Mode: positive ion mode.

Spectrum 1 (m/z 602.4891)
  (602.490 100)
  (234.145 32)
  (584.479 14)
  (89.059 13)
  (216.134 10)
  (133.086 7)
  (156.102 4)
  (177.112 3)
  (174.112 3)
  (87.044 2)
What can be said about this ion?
Losses from the precursor: H2O to 584.479. Ion C36H64N3O4+, likely [M+H]+ of C36H63N3O4; structure open. This scan alone may not settle the call. The spectrum may be mixed. RT 251 s. Energy setting: 35.

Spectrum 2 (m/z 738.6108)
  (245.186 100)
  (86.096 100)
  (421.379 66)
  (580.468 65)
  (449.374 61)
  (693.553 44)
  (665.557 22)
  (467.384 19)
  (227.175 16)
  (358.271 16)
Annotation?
Losses from the precursor: C2H7N to 693.553. Small ions: 86.096 C5H12N+. Commonly read as 86.096 (leucine or isoleucine immonium), though other structures fit. RT 252 s. Energy setting: 35.

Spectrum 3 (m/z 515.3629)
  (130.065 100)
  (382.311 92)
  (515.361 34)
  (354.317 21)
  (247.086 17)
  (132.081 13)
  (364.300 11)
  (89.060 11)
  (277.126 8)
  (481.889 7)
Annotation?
Fragment formulas: 382.311 C26H40NO+, 130.065 C9H8N+. Tentative composition C34H47N2O2+. RT 252 s. Energy setting: 35.

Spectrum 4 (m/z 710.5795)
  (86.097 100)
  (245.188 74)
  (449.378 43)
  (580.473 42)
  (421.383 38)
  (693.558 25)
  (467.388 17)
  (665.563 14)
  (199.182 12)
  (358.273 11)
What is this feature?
Ion C39H76N5O6+, likely [M+NH4]+ of C39H72N4O6; structure open. Another ion of the same compound would help confirm this. RT 253 s. Energy setting: 35.

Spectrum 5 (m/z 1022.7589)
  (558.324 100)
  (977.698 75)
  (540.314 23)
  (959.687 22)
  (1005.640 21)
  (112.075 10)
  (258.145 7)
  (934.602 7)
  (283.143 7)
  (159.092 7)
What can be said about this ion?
Losses from the precursor: C2H7N to 977.698. Small ions: 159.092 C10H11N2+, 112.075 C6H10NO+. RT 253 s. Energy setting: 35.

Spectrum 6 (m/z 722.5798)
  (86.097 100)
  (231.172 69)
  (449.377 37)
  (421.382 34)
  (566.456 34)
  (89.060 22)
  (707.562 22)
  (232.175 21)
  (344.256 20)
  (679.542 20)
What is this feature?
Tentative composition C40H76N5O6+. This scan alone may not settle the call. RT 253 s. Energy setting: 35.

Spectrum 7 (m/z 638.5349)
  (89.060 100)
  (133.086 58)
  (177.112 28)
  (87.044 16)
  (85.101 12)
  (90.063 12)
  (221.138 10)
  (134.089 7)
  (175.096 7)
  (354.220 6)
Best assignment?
Assigned ions: 175.096 C8H15O4+, 87.044 C4H7O2+, 85.101 C6H13+. Tentative composition C38H72NO6+. The spectrum may be mixed. RT 253 s. Energy setting: 35.

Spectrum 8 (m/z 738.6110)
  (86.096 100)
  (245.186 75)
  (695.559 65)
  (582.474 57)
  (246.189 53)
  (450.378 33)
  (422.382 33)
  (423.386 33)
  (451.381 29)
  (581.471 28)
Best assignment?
Small ions: 86.096 C5H12N+. Commonly read as 86.096 (leucine or isoleucine immonium), though other structures fit. RT 253 s. Energy setting: 35.

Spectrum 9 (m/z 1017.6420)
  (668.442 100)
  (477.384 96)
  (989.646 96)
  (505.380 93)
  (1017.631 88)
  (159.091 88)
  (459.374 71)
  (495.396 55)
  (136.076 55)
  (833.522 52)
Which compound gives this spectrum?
Losses from the precursor: CO to 989.646. Small ions: 159.091 C10H11N2+, 136.076 C8H10NO+. Commonly read as 159.091 (tryptophan immonium), 136.076 (tyrosine immonium), though other structures fit. RT 253 s. Energy setting: 35.

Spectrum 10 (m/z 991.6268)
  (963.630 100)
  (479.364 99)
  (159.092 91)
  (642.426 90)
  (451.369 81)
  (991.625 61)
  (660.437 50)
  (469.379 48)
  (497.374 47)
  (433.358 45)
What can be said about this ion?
Losses from the precursor: CO to 963.630. Assigned ions: 963.630 C57H83N6O7+, 642.426 C40H56N3O4+, 479.364 C31H47N2O2+, 159.092 C10H11N2+. Tentative composition C58H83N6O8+. RT 254 s. Energy setting: 35.

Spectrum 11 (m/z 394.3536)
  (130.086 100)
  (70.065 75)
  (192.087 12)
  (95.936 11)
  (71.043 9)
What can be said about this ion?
Small ions: 130.086 C6H12NO2+, 70.065 C4H8N+. Commonly read as 70.065 (proline immonium), though other structures fit. RT 254 s. Energy setting: 35.

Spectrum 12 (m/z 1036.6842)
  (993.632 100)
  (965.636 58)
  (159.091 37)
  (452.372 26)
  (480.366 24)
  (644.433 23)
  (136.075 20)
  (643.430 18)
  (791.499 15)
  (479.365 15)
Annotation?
Small ions: 159.091 C10H11N2+, 136.075 C8H10NO+. Commonly read as 159.091 (tryptophan immonium), 136.075 (tyrosine immonium), though other structures fit. RT 254 s. Energy setting: 35.

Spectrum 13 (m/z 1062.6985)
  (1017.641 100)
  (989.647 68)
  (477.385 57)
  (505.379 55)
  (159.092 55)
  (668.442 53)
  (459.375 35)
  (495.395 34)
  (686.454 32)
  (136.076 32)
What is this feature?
Losses from the precursor: C2H7N to 1017.641. Small ions: 159.092 C10H11N2+, 136.076 C8H10NO+. Commonly read as 159.092 (tryptophan immonium), 136.076 (tyrosine immonium), though other structures fit. RT 255 s. Energy setting: 35.

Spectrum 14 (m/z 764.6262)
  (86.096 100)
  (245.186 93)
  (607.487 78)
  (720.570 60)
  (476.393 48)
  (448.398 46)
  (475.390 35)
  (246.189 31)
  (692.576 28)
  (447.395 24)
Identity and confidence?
Small ions: 86.096 C5H12N+. Commonly read as 86.096 (leucine or isoleucine immonium), though other structures fit. RT 255 s. Energy setting: 35.

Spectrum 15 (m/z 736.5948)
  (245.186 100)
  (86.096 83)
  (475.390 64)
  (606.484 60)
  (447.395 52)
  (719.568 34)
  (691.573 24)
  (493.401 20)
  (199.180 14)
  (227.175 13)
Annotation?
Losses from the precursor: NH3 to 719.568, CH3NO to 691.573. Small ions: 86.096 C5H12N+. Commonly read as 86.096 (leucine or isoleucine immonium), though other structures fit. RT 256 s. Energy setting: 35.

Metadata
Sample origin: Homo sapiens
Acquired on: Obitrap ID-X Tribrid
This injection: method: reversed-phase C18, positive ESI, lipidomics; material: tibial bone; time: 834 days post-mortem; clinical group: deceased body donor; decomposition stage: Skeletonised
Data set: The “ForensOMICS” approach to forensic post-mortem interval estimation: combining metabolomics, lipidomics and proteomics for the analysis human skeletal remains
